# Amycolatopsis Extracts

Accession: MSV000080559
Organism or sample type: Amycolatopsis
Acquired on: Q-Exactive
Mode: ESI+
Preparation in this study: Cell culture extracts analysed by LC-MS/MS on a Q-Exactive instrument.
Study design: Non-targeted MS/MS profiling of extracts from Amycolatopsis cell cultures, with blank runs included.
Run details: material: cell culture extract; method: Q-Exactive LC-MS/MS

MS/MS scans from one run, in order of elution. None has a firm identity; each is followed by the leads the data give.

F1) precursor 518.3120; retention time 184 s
93.0699 / 7 = C7H9+ | 96.0445 / 6 = C5H6NO+ | 114.0549 / 7 = C5H8NO2+ | 117.0699 / 6 = C9H9+ | 119.0858 / 5 = C9H11+ | 131.0856 / 18 = C10H11+ | 132.0656 / 100 = C5H10NO3+ | 143.0857 / 6 = C11H11+ | 155.0855 / 6 = C12H11+ | 159.0807 / 14 = C11H11O+ | 177.0911 / 10 = C11H13O2+ | 235.1485 / 8 = C18H19+ | 253.1592 / 5 = C18H21O+ | 518.3134 / 8 = C29H44NO7+ (precursor)
Annotation?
Best ion formula, uncertain: C29H44NO7+. Confidence 0.67.

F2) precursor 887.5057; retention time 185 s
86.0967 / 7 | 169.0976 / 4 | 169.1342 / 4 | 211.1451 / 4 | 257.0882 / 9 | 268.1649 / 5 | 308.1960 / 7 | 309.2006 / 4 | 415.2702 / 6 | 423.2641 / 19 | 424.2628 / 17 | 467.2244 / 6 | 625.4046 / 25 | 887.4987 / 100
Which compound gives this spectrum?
Fragments with one fitting formula: 169.1342 C9H17N2O+, 86.0967 C5H12N+. Formula: undetermined. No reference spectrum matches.

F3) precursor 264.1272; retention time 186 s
196.0652 / 85 = C7H10N5S+ | 208.0654 / 13 = C8H10N5S+ | 264.1277 / 100 = C12H18N5S+ (precursor)
What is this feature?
Tentatively CSc1nc(NCC=C(C)C)c2ncn(C)c2n1 or a related isomer (C12H17N5S, [M+H]+). Class: Imidazopyrimidines. Confidence 0.51.
Possible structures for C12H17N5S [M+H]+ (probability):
31% CSc1nc(NCC=C(C)C)c2ncn(C)c2n1
9% CSc1nc(NCC=C(C)C)c2c(ncn2C)n1
3% CSc1nc(NCC=C(C)C)c2n[nH]c(C)c2n1
57% other

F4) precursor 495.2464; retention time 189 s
116.0711 / 2 = C5H10NO2+ | 134.0576 / 1 | 172.0591 / 1 = C5H11NNaO4+ | 226.1215 / 1 = C13H17NNaO+ | 286.1402 / 1 = C15H21NNaO3+ | 320.1617 / 2 = C19H23NNaO2+ | 328.1674 / 2 = C21H23NNaO+ | 334.1766 / 2 = C20H25NNaO2+ | 346.1782 / 12 = C21H25NNaO2+ | 348.1945 / 4 | 352.2052 / 2 | 364.1887 / 26 = C21H27NNaO3+ | 477.2357 / 1 = C26H34N2NaO5+ | 495.2467 / 100 = C26H36N2NaO6+ (precursor)
What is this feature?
Best ion formula, uncertain: C26H36N2NaO6+. A better scan would help confirm this. Confidence 0.83.
Possible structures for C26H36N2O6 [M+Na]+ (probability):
27% Macrotermycin A, CC1C=CC=CC=CC=CC=CC(OC2OCC(O)C(O)C2N)C(C)(O)C=CC=CC(=O)NC1
73% other

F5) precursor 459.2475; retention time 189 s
91.0543 / 8 = C7H7+ | 105.0700 / 10 = C8H9+ | 129.0701 / 9 = C10H9+ | 132.0657 / 48 = C5H10NO3+ | 143.0857 / 9 = C11H11+ | 155.0860 / 8 = C12H11+ | 167.0856 / 8 = C13H11+ | 169.1011 / 8 = C13H13+ | 171.1166 / 11 = C13H15+ | 213.1241 / 12 = C10H17N2O3+ | 292.1690 / 16 = C20H22NO+ | 310.1797 / 100 = C20H24NO2+ | 328.1908 / 51 = C20H26NO3+ | 459.2466 / 18 = C25H35N2O6+ (precursor)
What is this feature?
Best ion formula, uncertain: C25H35N2O6+. Confidence 0.79.

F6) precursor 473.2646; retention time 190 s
84.0809 / 15 = C5H10N+ | 93.0700 / 14 = C7H9+ | 105.0699 / 15 = C8H9+ | 129.0699 / 16 = C10H9+ | 131.0856 / 13 = C10H11+ | 132.0656 / 100 = C5H10NO3+ | 143.0856 / 25 = C11H11+ | 181.1013 / 14 = C14H13+ | 185.1325 / 41 = C14H17+ | 282.1848 / 14 = C19H24NO+ | 306.1847 / 20 = C21H24NO+ | 324.1956 / 87 = C21H26NO2+ | 342.2067 / 89 = C21H28NO3+ | 473.2648 / 20 = C26H37N2O6+ (precursor)
Annotation?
Likely formula C26H36N2O6 ([M+H]+, ion C26H37N2O6+). Confidence 0.80.
Possible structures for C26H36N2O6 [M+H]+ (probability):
10% Macrotermycin A, CC1C=CC=CC=CC=CC=CC(OC2OCC(O)C(O)C2N)C(C)(O)C=CC=CC(=O)NC1
8% Macrotermycin B, CC1C=CC=CC2C=CC3C=CC(OC4OCC(O)C(O)C4N)C4(C)OC(CC(=O)NC1)C2C34
82% other

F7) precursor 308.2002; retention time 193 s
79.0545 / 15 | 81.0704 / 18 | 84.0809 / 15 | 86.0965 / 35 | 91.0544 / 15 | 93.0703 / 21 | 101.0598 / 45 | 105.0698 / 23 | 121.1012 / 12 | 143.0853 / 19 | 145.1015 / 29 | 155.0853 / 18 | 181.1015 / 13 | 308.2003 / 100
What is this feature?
Fragments with one fitting formula: 155.0853 C12H11+, 145.1015 C11H13+, 143.0853 C11H11+, 121.1012 C9H13+, 105.0698 C8H9+, 93.0703 C7H9+, 91.0544 C7H7+, 86.0965 C5H12N+, 84.0809 C5H10N+, 81.0704 C6H9+, 79.0545 C6H7+. Formula: undetermined. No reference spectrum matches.

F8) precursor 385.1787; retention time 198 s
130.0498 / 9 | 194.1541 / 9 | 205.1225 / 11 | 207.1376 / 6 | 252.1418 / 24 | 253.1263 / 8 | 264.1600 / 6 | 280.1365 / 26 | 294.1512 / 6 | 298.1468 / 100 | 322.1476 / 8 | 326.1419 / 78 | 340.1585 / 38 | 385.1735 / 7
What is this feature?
Mass differences fit CH3NO to 340.1585. Fragments with one fitting formula: 130.0498 C5H8NO3+. Ranked ion formulas (unconfirmed): C18H29N2O5S+ (score 0.46, explains 100%). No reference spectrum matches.

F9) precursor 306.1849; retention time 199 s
91.0543 / 9 = C7H7+ | 105.0699 / 8 = C8H9+ | 129.0695 / 5 = C10H9+ | 131.0855 / 6 = C10H11+ | 132.0810 / 5 = C9H10N+ | 143.0856 / 6 = C11H11+ | 169.1013 / 6 = C13H13+ | 181.1011 / 9 = C14H13+ | 207.1167 / 8 = C16H15+ | 214.1230 / 9 = C14H16NO+ | 219.1169 / 5 = C17H15+ | 226.1232 / 8 = C15H16NO+ | 261.1638 / 12 = C20H21+ | 306.1854 / 100 = C21H24NO+ (precursor)
What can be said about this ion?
Best ion formula, uncertain: C21H24NO+. Possibly formed in the source. Confidence 0.73.

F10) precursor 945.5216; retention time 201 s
84.0809 / 5 = C5H10N+ | 110.0601 / 6 = C6H8NO+ | 132.0655 / 13 = C5H10NO3+ | 155.0856 / 6 = C12H11+ | 157.1012 / 5 = C12H13+ | 181.1012 / 7 = C14H13+ | 183.1168 / 6 = C14H15+ | 195.1168 / 6 = C15H15+ | 237.1638 / 20 = C18H21+ | 296.2003 / 9 = C20H26NO+ | 306.1846 / 16 = C21H24NO+ | 324.1956 / 100 = C21H26NO2+ | 342.2066 / 76 = C21H28NO3+ | 473.2646 / 55 = C26H37N2O6+
Annotation?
Likely formula C26H36N2O6 ([2M+H]+, ion C52H73N4O12+). Another ion of the same compound would help confirm this. Confidence 0.71.

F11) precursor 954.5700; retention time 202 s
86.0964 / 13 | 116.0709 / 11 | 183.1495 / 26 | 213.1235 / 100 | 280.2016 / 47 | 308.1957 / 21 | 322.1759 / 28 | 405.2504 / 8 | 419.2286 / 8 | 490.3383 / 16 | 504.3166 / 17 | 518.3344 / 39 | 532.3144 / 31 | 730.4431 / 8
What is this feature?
Fragments with one fitting formula: 116.0709 C5H10NO2+, 86.0964 C5H12N+. Formula: undetermined. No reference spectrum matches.

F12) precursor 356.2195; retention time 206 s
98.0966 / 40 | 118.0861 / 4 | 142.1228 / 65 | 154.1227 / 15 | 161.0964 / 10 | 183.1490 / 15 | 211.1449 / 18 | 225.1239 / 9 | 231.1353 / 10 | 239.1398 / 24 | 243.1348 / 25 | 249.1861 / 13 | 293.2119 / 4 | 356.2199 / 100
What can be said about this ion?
Fragments with one fitting formula: 118.0861 C5H12NO2+, 98.0966 C6H12N+. Ranked ion formulas (unconfirmed): C17H30N3O5+ (score 0.44, explains 97%). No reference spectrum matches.

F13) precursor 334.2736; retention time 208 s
91.0543 / 39 = C7H7+ | 242.2115 / 23 = C14H28NO2+ | 334.2739 / 100 = C21H36NO2+ (precursor)
Best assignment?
Composition C21H36NO2+; not identified further. Confidence 1.00.
Possible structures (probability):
30% benzyl-(2-decoxy-2-oxoethyl)-dimethylazanium, CCCCCCCCCCOC(=O)C[N+](C)(C)Cc1ccccc1 as [M]+
7% benzyl-dimethyl-(3-nonoxy-3-oxopropyl)azanium, CCCCCCCCCOC(=O)CC[N+](C)(C)Cc1ccccc1 as [M]+
5% benzyl N-tridecylcarbamate, CCCCCCCCCCCCCNC(=O)OCc1ccccc1 as [M+H]+
3% 1-heptyl-2,5-dimethyl-3-phenylmethoxypiperidin-4-ol, CCCCCCCN1CC(C)C(O)C(OCc2ccccc2)C1C as [M+H]+
55% other

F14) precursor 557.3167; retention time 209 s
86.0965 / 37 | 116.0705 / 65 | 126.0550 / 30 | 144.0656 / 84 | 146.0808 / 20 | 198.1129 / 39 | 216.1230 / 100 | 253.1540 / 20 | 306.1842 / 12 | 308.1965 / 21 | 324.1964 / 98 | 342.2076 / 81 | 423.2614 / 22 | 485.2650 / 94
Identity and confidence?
Fragments with one fitting formula: 146.0808 C6H12NO3+, 144.0656 C6H10NO3+, 116.0705 C5H10NO2+, 86.0965 C5H12N+. Formula: undetermined. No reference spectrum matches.

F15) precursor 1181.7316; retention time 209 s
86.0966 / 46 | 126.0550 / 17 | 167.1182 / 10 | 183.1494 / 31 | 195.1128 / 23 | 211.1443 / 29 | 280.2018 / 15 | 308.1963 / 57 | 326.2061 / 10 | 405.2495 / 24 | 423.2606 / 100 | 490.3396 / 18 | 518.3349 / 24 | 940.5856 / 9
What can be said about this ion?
Fragments with one fitting formula: 86.0966 C5H12N+. Formula: undetermined. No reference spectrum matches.

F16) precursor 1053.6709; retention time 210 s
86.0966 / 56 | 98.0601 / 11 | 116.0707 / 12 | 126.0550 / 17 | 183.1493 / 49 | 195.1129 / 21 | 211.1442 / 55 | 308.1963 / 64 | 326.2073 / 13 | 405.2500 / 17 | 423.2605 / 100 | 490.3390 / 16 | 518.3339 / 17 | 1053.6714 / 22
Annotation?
Fragments with one fitting formula: 116.0707 C5H10NO2+, 86.0966 C5H12N+. Formula: undetermined. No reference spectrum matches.

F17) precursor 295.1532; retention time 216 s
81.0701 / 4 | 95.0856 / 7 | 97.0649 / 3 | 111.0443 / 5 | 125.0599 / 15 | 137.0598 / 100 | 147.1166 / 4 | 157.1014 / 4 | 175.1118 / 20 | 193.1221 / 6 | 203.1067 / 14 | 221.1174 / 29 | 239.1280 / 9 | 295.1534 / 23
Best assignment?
Fragments with one fitting formula: 95.0856 C7H11+. Ranked ion formulas (unconfirmed): C16H23O5+ (score 0.45, explains 94%). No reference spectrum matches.

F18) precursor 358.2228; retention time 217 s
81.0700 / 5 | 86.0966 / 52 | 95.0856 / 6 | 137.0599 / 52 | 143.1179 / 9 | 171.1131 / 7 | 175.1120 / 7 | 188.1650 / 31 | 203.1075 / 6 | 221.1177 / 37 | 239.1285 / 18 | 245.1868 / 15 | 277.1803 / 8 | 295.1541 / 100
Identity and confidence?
Fragments with one fitting formula: 95.0856 C7H11+, 86.0966 C5H12N+, 81.0700 C6H9+. Formula: undetermined. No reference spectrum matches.

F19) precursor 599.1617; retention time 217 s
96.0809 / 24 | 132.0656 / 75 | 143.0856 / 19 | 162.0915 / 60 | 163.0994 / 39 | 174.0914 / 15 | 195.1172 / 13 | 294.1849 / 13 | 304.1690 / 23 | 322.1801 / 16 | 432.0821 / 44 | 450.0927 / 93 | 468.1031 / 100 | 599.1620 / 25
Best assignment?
Fragments with one fitting formula: 143.0856 C11H11+, 132.0656 C5H10NO3+, 96.0809 C6H10N+. Formula: undetermined. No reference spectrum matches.

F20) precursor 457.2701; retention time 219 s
79.0544 / 5 = C6H7+ | 91.0542 / 5 = C7H7+ | 96.0808 / 10 = C6H10N+ | 105.0699 / 9 = C8H9+ | 131.0855 / 8 = C10H11+ | 132.0655 / 17 = C5H10NO3+ | 143.0855 / 7 = C11H11+ | 147.0804 / 6 = C10H11O+ | 157.1013 / 7 = C12H13+ | 183.1168 / 6 = C14H15+ | 185.0961 / 21 = C13H13O+ | 279.1739 / 5 = C20H23O+ | 308.2002 / 100 = C21H26NO+ | 326.2111 / 19 = C21H28NO2+
Which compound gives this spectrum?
Best ion formula, uncertain: C26H37N2O5+. Confidence 0.84.

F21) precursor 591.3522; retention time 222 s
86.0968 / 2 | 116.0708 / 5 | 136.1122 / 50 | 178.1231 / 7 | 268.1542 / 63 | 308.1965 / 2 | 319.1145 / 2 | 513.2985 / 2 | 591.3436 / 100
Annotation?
Fragments with one fitting formula: 136.1122 C9H14N+, 116.0708 C5H10NO2+. Formula: undetermined. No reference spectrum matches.

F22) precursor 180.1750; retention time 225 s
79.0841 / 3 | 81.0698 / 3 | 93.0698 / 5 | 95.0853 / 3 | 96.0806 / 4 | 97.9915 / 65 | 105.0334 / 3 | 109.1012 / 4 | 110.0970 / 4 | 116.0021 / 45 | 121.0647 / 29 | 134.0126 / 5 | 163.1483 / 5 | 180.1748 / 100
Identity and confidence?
Composition C12H22N+; not identified further. A better scan would help confirm this. Some main peaks are unassigned, so the spectrum may be mixed.

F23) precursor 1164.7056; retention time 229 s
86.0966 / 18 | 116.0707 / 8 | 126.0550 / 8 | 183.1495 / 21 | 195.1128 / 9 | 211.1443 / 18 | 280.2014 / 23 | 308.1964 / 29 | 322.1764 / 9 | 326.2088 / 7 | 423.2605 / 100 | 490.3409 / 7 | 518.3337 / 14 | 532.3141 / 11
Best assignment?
Fragments with one fitting formula: 116.0707 C5H10NO2+, 86.0966 C5H12N+. Formula: undetermined. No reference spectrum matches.

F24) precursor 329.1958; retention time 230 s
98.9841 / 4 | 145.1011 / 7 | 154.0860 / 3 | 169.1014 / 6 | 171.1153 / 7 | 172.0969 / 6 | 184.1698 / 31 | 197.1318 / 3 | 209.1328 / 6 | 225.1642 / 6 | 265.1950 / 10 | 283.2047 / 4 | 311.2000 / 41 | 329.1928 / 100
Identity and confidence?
Formula: undetermined. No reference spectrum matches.

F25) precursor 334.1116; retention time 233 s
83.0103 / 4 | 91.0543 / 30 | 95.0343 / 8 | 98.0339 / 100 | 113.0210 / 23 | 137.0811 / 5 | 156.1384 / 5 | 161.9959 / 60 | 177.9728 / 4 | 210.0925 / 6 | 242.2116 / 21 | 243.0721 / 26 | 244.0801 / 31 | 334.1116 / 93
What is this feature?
Fragments with one fitting formula: 91.0543 C7H7+. Ranked ion formulas (unconfirmed): C11H21NNaO9+ (score 0.27, explains 84%). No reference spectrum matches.

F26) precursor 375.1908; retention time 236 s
210.0910 / 2 | 213.1028 / 3 | 226.0738 / 12 = C13H10N2O2+• | 227.1177 / 6 = C14H15N2O+ | 229.0974 / 15 = C13H13N2O2+ | 240.0894 / 9 | 241.0972 / 75 = C14H13N2O2+ | 255.1127 / 77 = C15H15N2O2+ | 268.0843 / 3 | 283.1073 / 100 | 301.1178 / 66 = C16H17N2O4+
Identity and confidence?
Likely formula C20H26N2O5 ([M+H]+, ion C20H27N2O5+). Confidence 0.94.

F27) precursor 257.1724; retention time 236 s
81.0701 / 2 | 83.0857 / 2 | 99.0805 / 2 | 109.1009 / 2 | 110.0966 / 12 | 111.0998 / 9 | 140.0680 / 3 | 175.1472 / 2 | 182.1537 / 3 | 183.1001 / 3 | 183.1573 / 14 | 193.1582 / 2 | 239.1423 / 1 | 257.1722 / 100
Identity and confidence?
Best ion formula, uncertain: C12H26NaO4+. Another ion of the same compound would help confirm this.

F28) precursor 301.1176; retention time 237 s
95.0855 / 4 | 173.0176 / 2 | 193.0233 / 3 | 213.1289 / 3 | 226.0735 / 4 | 227.1182 / 15 = C14H15N2O+ | 240.0892 / 4 | 241.0976 / 22 = C14H13N2O2+ | 255.1128 / 100 = C15H15N2O2+ | 255.1359 / 5 | 283.1074 / 20 = C16H15N2O3+ | 283.1339 / 3 | 283.1693 / 3 | 301.1157 / 17 = C16H17N2O4+ (precursor)
Best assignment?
Likely formula C16H16N2O4 ([M+H]+, ion C16H17N2O4+). Confidence 0.83.
Possible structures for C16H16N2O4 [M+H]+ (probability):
5% C=CC1=C(C)C(=CC2=C(C)C(=CCC(=O)O)C(=O)N2)NC1=O (in silico)
5% C=CC1=C(C)C(=O)NC1=CC1=C(C)C(=CCC(=O)O)C(=O)N1 (in silico)
90% other

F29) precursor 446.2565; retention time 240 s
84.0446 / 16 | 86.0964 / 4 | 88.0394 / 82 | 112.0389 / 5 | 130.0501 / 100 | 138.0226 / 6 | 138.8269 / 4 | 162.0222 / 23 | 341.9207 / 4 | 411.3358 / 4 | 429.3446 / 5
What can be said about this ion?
Ranked ion formulas (unconfirmed): C22H40NO6S+ (score 0.52, explains 81%). If C22H40NO6S+: peaks explained: 162.0222 C5H8NO3S+, 138.0226 C3H8NO3S+, 130.0501 C5H8NO3+, 112.0389 C5H6NO2+, 88.0394 C3H6NO2+, 86.0964 C5H12N+, 84.0446 C4H6NO+. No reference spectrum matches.
